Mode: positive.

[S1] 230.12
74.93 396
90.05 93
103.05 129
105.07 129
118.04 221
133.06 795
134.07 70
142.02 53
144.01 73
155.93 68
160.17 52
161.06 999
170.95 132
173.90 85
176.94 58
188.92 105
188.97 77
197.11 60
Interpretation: Best ion formula, uncertain: C14H16NO2+. (p = 0.81). Elutes at 2.7 min.

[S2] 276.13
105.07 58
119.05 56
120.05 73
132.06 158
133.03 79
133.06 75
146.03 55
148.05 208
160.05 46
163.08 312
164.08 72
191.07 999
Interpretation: Best ion formula, uncertain: C15H18NO4+. (p = 0.83). Elutes at 2.8 min.

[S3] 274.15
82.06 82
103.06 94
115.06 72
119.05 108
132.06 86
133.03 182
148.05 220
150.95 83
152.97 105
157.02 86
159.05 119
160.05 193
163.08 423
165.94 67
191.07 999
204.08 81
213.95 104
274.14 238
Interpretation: Best ion formula, uncertain: C16H20NO3+. (p = 0.58). Elutes at 3.1 min.

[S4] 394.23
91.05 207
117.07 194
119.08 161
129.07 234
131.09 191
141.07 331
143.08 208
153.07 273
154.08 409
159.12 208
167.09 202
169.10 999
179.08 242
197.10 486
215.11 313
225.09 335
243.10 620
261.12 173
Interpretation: Tentatively C=C1C(=O)OC2C=C(C)CCC=C(C=O)C(OC)C(OC(=O)C(C)CC)C12 or a related isomer (C21H28O6, [M+NH4]+). Likely class: Prenol lipids. (p = 0.58). Elutes at 3.5 min.
Candidates for C21H28O6 [M+NH4]+, with the chance of each: C=C1C(=O)OC2C=C(C)CCC=C(C=O)C(OC)C(OC(=O)C(C)CC)C12: 0.31; C=C1C(=O)OC2C=C(COC(C)=O)CCC=C(C=O)CC(OCC(C)C)C12: 0.10; something else: 0.59

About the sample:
Mass spectrometer: Maxis II HD Bruker q-TOF
Run type: standard
Study: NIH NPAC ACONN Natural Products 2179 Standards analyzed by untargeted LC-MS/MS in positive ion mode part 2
